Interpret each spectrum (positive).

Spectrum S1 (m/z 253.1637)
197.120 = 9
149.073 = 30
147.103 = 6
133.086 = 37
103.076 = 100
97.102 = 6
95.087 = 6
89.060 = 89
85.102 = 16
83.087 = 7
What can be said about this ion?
[M+H]+ of C11H24O6, probably 2,5,8,11,14-Pentaoxahexadecan-16-ol, COCCOCCOCCOCCOCCO. Likely class: Organooxygen compounds. (p = 0.86). tR 0.1 min.
Candidates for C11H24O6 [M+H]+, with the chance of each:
2,5,8,11,14-Pentaoxahexadecan-16-ol, COCCOCCOCCOCCOCCO: 86%
not listed: 14%
Fragment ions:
147.103 C7H15O3+ (*CCOCCOCCOC)
133.086 C6H13O3+
103.076 C5H11O2+ (*CCOCCOC)
97.102 C7H13+
95.087 C7H11+
89.060 C4H9O2+
85.102 C6H13+
83.087 C6H11+

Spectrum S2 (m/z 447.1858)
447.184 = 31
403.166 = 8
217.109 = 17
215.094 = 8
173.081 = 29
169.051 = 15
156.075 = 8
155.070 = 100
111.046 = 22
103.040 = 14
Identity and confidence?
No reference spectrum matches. Formula candidates: C20H31O11+ (82% of fragment height). By mass alone: 111.046 C6H7O2+. tR 0.1 min.

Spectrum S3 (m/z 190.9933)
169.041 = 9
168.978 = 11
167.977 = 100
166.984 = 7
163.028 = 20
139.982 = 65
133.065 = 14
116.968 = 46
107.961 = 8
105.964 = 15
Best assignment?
Likely inorganic or metal-containing ion. (p = 0.80). tR 0.2 min.

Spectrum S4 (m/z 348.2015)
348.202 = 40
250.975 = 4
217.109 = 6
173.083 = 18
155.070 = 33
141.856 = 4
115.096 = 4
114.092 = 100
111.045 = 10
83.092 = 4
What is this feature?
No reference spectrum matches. Formula candidates: C16H30NO7+ (73% of fragment height). Under C16H30NO7+: main product ions: 217.109 C10H17O5+, 111.045 C6H7O2+. tR 0.1 min.

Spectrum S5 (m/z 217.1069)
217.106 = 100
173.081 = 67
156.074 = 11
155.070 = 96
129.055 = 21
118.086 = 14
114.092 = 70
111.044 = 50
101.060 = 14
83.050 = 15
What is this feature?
Ion formula probably C10H17O5+. Likely class: Carboxylic acids and derivatives. (p = 0.78). tR 0.3 min.
Fragment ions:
217.106 C10H17O5+ precursor
173.081 C8H13O4+ (C2H4O lost)
129.055 C6H9O3+ (C4H8O2 lost)
111.044 C6H7O2+
101.060 C5H9O2+
83.050 C5H7O+

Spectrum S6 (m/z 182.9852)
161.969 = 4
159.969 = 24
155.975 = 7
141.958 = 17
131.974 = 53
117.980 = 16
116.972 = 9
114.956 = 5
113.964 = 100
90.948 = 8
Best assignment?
Likely inorganic or metal-containing ion. (p = 0.80). tR 0.3 min.

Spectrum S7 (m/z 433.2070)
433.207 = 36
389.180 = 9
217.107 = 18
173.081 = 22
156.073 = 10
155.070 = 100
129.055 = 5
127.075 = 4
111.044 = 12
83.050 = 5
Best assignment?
[M+H]+ of C20H32O10; best candidate, uncertain: 1,4,7,14,17,20-hexaoxacyclohexacosane-8,13,21,26-tetrone, O=C1CCCCC(=O)OCCOCCOC(=O)CCCCC(=O)OCCOCCO1. Likely class: Carboxylic acids and derivatives. (p = 0.67). tR 0.3 min.
Candidates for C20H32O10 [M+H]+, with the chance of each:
1,4,7,14,17,20-hexaoxacyclohexacosane-8,13,21,26-tetrone, O=C1CCCCC(=O)OCCOCCOC(=O)CCCCC(=O)OCCOCCO1: 67%
not listed: 33%
Fragment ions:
433.207 C20H33O10+ precursor
389.180 C18H29O9+ (C2H4O lost)
217.107 C10H17O5+
173.081 C8H13O4+
129.055 C6H9O3+
111.044 C6H7O2+
83.050 C5H7O+

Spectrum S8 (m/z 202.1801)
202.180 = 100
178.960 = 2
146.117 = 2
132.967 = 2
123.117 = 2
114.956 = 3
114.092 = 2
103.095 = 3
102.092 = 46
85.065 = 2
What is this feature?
[M+H]+ of C11H23NO2; best candidate, uncertain: 4-Hydroxy-1-(2-hydroxyethyl)-2,2,6,6-tetramethylpiperidine, CC1(C)CC(O)CC(C)(C)N1CCO. Likely class: Piperidines. (p = 0.68). tR 0.3 min.
Candidates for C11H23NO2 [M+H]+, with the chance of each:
4-Hydroxy-1-(2-hydroxyethyl)-2,2,6,6-tetramethylpiperidine, CC1(C)CC(O)CC(C)(C)N1CCO: 68%
1-(2-hydroxyethyl)-2,2,5,6-tetramethylpiperidin-4-ol, CC1C(O)CC(C)(C)N(CCO)C1C: 3%
not listed: 29%
Fragment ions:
202.180 C11H24NO2+ precursor
123.117 C9H15+ (C2H9NO2 lost)
114.092 C6H12NO+ (C5H12O lost)
102.092 C5H12NO+
85.065 C5H9O+

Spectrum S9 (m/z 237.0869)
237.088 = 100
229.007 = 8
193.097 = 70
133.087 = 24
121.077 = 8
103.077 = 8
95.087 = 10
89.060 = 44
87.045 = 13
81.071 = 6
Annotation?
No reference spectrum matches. Formula candidates: C11H13N2O4+ (83% of fragment height). Top candidate: [M+H]+ of C11H12N2O4. Under C11H13N2O4+: main product ions: 193.097 C10H13N2O2+, 121.077 C7H9N2+, 95.087 C7H11+, 89.060 C4H9O2+, 87.045 C4H7O2+, 81.071 C6H9+. Neutral losses: CO2 to 193.097. tR 0.1 min.

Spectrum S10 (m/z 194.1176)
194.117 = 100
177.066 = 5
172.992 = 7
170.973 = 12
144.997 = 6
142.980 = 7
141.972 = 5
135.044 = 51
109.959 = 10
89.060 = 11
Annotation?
Ion formula probably C11H16NO2+. This scan alone may not settle the call. (p = 0.88). tR 0.4 min.
Fragment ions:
194.117 C11H16NO2+ precursor
135.044 C8H7O2+ (C3H9N lost)

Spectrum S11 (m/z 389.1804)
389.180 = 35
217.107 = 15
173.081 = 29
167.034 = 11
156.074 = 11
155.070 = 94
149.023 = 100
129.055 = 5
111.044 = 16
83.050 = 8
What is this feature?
[M+H]+ of C18H28O9; best candidate, uncertain: 1,4,7,14,17-pentaoxacyclotricosane-8,13,18,23-tetrone, O=C1CCCCC(=O)OCCOC(=O)CCCCC(=O)OCCOCCO1. (p = 0.65). tR 0.1 min.
Candidates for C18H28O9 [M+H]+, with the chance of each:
1,4,7,14,17-pentaoxacyclotricosane-8,13,18,23-tetrone, O=C1CCCCC(=O)OCCOC(=O)CCCCC(=O)OCCOCCO1: 65%
not listed: 35%
Fragment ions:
389.180 C18H29O9+ precursor
217.107 C10H17O5+
173.081 C8H13O4+
167.034 C8H7O4+
149.023 C8H5O3+
129.055 C6H9O3+
111.044 C6H7O2+
83.050 C5H7O+

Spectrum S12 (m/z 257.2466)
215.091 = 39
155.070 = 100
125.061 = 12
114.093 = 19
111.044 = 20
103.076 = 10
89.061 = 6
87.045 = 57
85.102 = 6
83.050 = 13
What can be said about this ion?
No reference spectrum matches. No confident formula. By mass alone: 89.061 C4H9O2+, 87.045 C4H7O2+, 85.102 C6H13+. tR 0.1 min.

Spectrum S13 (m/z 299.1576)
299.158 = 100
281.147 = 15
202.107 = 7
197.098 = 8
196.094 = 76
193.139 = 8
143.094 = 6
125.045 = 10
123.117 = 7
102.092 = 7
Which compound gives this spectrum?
C12H24N2NaO5+; most likely C12H24N2O5 as [M+Na]+. No structure assigned. Likely class: Oxazinanes. This ion alone may not settle the call. (p = 0.85). tR 0.3 min.
Fragment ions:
299.158 C12H24N2NaO5+ precursor
281.147 C12H22N2NaO4+ (H2O lost)
196.094 C8H15NNaO3+
125.045 C3H9O5+
123.117 C9H15+
102.092 C5H12NO+

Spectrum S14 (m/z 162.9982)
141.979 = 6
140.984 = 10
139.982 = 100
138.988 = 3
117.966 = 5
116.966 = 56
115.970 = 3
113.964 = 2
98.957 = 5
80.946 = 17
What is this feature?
Likely inorganic or metal-containing ion. (p = 0.80). tR 0.2 min.

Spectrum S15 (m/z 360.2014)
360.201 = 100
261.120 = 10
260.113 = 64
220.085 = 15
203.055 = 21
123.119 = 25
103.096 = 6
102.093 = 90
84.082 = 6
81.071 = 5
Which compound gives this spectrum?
Ion formula probably C17H30NO7+. This scan alone may not settle the call. (p = 0.82). tR 0.4 min.
Fragment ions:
360.201 C17H30NO7+ precursor
260.113 C11H18NO6+
203.055 C8H11O6+
123.119 C9H15+
102.093 C5H12NO+
84.082 C5H10N+
81.071 C6H9+

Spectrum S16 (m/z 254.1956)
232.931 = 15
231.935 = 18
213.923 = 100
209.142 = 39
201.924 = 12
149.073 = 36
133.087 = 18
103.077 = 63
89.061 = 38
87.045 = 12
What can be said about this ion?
Ion formula probably C11H28NO5+. Some main peaks are unassigned, so the spectrum may be mixed. tR 0.2 min.

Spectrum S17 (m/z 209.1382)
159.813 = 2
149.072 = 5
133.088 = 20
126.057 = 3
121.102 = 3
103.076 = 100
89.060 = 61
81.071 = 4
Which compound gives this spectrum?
[M+H]+ of C9H20O5, probably COCCOCCOCCOCCO. Likely class: Organooxygen compounds. (p = 0.71). tR 0.1 min.
Candidates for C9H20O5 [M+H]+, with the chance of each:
COCCOCCOCCOCCO: 71%
not listed: 29%
Fragment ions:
133.088 C6H13O3+ (C3H8O2 lost)
103.076 C5H11O2+ (*CCOCCOC)
89.060 C4H9O2+
81.071 C6H9+

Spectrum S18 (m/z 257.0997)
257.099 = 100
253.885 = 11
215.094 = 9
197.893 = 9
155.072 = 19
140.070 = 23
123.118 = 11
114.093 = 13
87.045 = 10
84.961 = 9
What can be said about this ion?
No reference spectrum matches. No confident formula. By mass alone: 87.045 C4H7O2+. tR 0.3 min.

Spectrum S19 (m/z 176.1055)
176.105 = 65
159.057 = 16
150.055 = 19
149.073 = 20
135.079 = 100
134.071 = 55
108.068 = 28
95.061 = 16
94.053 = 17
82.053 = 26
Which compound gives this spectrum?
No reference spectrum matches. No confident formula. tR 0.1 min.

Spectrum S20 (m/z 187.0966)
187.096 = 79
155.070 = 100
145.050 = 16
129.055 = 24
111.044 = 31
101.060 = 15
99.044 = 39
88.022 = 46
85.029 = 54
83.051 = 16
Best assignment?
C9H15O4+; most likely C9H14O4 as [M+H]+. No structure assigned. (p = 0.72). tR 0.1 min.
Candidates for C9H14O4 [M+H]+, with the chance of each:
4-(1-methoxyethoxy)-2,5-dimethylfuran-3-one, COC(C)OC1=C(C)OC(C)C1=O: 16%
not listed: 84%
Fragment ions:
187.096 C9H15O4+ precursor
145.050 C6H9O4+ (C3H6 lost)
129.055 C6H9O3+ (C3H6O lost)
111.044 C6H7O2+ (C3H8O2 lost)
101.060 C5H9O2+ (C4H6O2 lost)
99.044 C5H7O2+ (C4H8O2 lost)
85.029 C4H5O2+
83.051 C5H7O+

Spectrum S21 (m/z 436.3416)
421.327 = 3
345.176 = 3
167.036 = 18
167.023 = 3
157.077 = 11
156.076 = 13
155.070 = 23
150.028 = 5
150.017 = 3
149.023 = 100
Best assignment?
C26H46NO4+; most likely C26H42O4 as [M+NH4]+. No structure assigned. Likely class: Benzene and substituted derivatives. This scan alone may not settle the call. (p = 0.78). tR 0.2 min.
Candidates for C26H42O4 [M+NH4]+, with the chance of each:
Dinonyl phthalate, CCCCCCCCCOC(=O)c1ccccc1C(=O)OCCCCCCCCC: 7%
dinonan-2-yl benzene-1,3-dicarboxylate, CCCCCCCC(C)OC(=O)c1cccc(C(=O)OC(C)CCCCCCC)c1: 3%
not listed: 90%
Fragment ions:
149.023 C8H5O3+

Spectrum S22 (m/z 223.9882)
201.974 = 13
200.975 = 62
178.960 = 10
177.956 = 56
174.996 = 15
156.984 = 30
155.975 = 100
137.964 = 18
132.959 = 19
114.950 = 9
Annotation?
Likely inorganic or metal-containing ion. (p = 0.80). tR 0.2 min.

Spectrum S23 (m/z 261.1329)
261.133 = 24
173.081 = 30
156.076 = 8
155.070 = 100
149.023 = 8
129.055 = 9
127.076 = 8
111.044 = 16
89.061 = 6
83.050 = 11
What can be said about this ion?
Likely magnesium adduct ion: MgC12H19N3O2+. (p = 0.65). tR 0.1 min.

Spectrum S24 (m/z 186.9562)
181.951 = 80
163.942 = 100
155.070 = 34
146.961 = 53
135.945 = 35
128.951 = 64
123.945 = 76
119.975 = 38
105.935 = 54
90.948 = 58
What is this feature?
Likely inorganic or metal-containing ion. (p = 0.80). tR 0.2 min.

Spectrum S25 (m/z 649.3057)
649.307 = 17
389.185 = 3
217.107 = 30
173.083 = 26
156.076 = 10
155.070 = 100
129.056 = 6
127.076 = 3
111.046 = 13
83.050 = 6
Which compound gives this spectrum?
Ion formula probably C30H49O15+. (p = 0.66). tR 0.1 min.
Candidates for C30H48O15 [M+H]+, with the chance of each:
O=C1CCCCC(=O)OCCOCCOC(=O)CCCCC(=O)OCCOCCOC(=O)CCCCC(=O)OCCOCCO1 (in silico): 22%
not listed: 78%
Fragment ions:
649.307 C30H49O15+ precursor
217.107 C10H17O5+
129.056 C6H9O3+
111.046 C6H7O2+
83.050 C5H7O+

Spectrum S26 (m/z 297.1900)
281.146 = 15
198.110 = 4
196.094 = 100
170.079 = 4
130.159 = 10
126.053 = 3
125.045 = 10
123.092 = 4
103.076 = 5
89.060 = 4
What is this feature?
C13H29O7+; most likely C13H28O7 as [M+H]+. No structure assigned. Likely class: Organooxygen compounds. This scan alone may not settle the call. (p = 0.86). tR 0.3 min.
Candidates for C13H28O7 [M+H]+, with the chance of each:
hexaethylene glycol monomethyl ether, COCCOCCOCCOCCOCCOCCO: 38%
not listed: 62%
Fragment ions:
125.045 C3H9O5+
103.076 C5H11O2+
89.060 C4H9O2+

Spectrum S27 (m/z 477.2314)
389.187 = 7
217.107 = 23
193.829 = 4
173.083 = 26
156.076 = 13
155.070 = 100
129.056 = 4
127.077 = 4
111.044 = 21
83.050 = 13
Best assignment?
C22H37O11+; most likely C22H36O11 as [M+H]+. No structure assigned. (p = 0.77). tR 0.1 min.
Candidates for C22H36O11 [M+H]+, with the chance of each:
O=C1CCCCC(=O)OCCOCCOC(=O)CCCCC(=O)OCCOCCOCCO1 (in silico): 20%
not listed: 80%
Fragment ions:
217.107 C10H17O5+
173.083 C8H13O4+
127.077 C7H11O2+
111.044 C6H7O2+
83.050 C5H7O+

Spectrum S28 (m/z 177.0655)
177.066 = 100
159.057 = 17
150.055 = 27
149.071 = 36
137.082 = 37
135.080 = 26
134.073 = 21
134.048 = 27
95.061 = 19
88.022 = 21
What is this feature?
C9H9N2O2+; most likely C9H8N2O2 as [M+H]+. No structure assigned. This scan alone may not settle the call. (p = 0.75). tR 0.1 min.
Fragment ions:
177.066 C9H9N2O2+ precursor
159.057 C9H7N2O+ (H2O lost)
150.055 C8H8NO2+ (HCN lost)
149.071 C8H9N2O+ (CO lost)
95.061 C5H7N2+ (C4H2O2 lost)

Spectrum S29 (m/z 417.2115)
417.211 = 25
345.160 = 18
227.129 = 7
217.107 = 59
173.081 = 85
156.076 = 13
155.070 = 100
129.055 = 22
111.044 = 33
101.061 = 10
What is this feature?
C20H33O9+; most likely C20H32O9 as [M+H]+. No structure assigned. (p = 0.73). tR 0.1 min.
Candidates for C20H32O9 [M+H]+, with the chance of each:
O=C1CCCCC(=O)OCCOCCOC(=O)CCCCC(=O)OCCCCO1 (in silico): 12%
CC1CCOC(=O)CCCCC(=O)OCCOCCOC(=O)CCCCC(=O)O1 (in silico): 3%
not listed: 85%
Fragment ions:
417.211 C20H33O9+ precursor
227.129 C12H19O4+
217.107 C10H17O5+
173.081 C8H13O4+
129.055 C6H9O3+
111.044 C6H7O2+
101.061 C5H9O2+

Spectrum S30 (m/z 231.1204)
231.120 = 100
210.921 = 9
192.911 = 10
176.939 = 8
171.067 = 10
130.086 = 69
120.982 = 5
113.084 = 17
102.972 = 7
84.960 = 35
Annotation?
Ion formula probably C9H20NaO5+. This scan alone may not settle the call. Some main peaks are unassigned, so the spectrum may be mixed. tR 0.3 min.

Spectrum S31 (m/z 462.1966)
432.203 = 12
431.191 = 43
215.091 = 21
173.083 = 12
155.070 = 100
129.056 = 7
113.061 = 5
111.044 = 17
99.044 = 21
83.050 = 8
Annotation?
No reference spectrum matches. Formula candidates: C20H32NO11+ (86% of fragment height). tR 0.1 min.

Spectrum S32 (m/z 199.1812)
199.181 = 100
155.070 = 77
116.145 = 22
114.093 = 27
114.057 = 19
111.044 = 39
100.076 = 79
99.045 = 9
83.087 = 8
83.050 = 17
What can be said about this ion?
Ion formula probably C11H23N2O+. This scan alone may not settle the call. (p = 0.71). tR 0.1 min.
Fragment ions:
199.181 C11H23N2O+ precursor
116.145 C7H18N+ (C4H5NO lost)
114.093 C6H12NO+ (C5H11N lost)
100.076 C5H10NO+ (C6H13N lost)
83.087 C6H11+
83.050 C5H7O+

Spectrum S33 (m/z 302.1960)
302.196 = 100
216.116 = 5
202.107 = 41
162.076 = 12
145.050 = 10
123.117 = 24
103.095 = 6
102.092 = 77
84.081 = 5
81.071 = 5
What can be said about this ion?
[M+H]+ of C15H27NO5; a weak lead is CC1(C)CC(OC(=O)CCC(=O)O)CC(C)(C)N1CCO or something close to it. (p = 0.50). tR 0.3 min.
Candidates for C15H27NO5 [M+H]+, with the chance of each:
CC1(C)CC(O)CC(C)(C)N1CCOC(=O)CCC(=O)O: 30%
CC1(C)CC(OC(=O)CCC(=O)O)CC(C)(C)N1CCO: 30%
not listed: 40%
Fragment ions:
302.196 C15H28NO5+ precursor
202.107 C9H16NO4+
162.076 C6H12NO4+
145.050 C6H9O4+
123.117 C9H15+
102.092 C5H12NO+
84.081 C5H10N+
81.071 C6H9+

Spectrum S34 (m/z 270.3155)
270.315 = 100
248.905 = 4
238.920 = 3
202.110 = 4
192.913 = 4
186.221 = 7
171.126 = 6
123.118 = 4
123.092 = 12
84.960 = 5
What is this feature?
The ion is C18H40N+. This scan alone may not settle the call. tR 0.4 min.

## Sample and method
Organism: Homo sapiens
Acquired on: Q Exactive
Study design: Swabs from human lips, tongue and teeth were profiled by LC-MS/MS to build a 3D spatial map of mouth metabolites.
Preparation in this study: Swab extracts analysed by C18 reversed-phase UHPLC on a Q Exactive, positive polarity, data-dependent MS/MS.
Method: C18 RP-UHPLC, Q Exactive, positive mode
Material: mouth swab
Project: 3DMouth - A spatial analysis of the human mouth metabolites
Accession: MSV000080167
